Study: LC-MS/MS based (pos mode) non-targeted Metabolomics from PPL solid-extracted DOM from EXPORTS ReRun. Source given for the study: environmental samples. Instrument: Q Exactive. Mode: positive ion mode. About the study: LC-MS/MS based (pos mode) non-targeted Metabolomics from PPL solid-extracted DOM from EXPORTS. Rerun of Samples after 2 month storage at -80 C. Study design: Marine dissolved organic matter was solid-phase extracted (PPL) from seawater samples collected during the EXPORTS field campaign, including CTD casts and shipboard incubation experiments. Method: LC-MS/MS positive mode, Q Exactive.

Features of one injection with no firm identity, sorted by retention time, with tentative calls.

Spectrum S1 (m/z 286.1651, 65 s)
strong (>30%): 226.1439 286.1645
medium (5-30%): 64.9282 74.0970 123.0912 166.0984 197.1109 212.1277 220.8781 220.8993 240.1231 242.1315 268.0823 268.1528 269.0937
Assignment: Ion formula probably C14H24NO5+.
Assigned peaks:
  m/z 74.0970 C4H12N+
  m/z 166.0984 C10H14O2+•
  m/z 212.1277 C11H18NO3+
  m/z 226.1439 C12H20NO3+
  m/z 240.1231 C12H18NO4+
  m/z 286.1645 C14H24NO5+ precursor
Chance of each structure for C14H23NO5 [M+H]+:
  CCOC(=O)C1CC2CC(O)CCC2CN1C(=O)OC (0.31)
  CC(C)C(NC(=O)CC1(CC(=O)O)CCCC1)C(=O)O (0.04)
  none of these (0.65)

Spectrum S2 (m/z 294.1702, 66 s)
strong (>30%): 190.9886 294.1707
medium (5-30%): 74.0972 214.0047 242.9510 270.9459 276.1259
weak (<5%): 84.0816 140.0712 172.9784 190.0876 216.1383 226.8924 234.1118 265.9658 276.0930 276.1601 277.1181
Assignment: Ion formula probably C16H24NO4+. A better scan would help confirm this.

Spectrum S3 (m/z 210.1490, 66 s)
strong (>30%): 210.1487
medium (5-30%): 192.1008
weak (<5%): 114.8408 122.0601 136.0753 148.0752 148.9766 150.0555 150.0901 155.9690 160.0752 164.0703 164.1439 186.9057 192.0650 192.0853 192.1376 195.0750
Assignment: Likely formula C12H19NO2 ([M+H]+, ion C12H20NO2+).

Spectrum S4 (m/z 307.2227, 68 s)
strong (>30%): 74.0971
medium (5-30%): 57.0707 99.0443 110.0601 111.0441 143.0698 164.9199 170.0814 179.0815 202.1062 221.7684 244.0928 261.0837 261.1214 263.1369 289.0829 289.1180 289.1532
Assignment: Fragments with one fitting formula: 99.0443 C5H7O2+, 74.0971 C4H12N+.

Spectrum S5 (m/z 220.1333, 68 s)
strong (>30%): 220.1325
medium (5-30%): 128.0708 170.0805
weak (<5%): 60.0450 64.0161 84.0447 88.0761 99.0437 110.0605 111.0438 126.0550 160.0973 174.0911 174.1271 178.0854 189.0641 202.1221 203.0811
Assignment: Likely formula C13H17NO2 ([M+H]+, ion C13H18NO2+).

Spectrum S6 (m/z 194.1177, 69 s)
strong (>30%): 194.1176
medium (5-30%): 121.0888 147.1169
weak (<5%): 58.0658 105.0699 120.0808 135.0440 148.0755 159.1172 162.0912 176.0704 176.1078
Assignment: Ion formula C11H16NO2+; adduct and structure open.

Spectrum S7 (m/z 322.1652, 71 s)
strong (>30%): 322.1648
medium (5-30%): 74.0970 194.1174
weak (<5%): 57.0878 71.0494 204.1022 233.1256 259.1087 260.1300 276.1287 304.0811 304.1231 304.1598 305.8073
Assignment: Ion formula probably C17H24NO5+. A better scan would help confirm this.
Assigned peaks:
  m/z 71.0494 C4H7O+
  m/z 74.0970 C4H12N+
  m/z 194.1174 C11H16NO2+
  m/z 204.1022 C12H14NO2+
  m/z 322.1648 C17H24NO5+ precursor

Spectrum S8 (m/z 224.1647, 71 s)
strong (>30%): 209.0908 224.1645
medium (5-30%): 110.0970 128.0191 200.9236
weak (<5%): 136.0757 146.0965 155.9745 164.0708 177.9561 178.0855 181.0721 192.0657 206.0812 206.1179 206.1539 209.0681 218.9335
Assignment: Ion formula probably C13H22NO2+. A better scan would help confirm this.
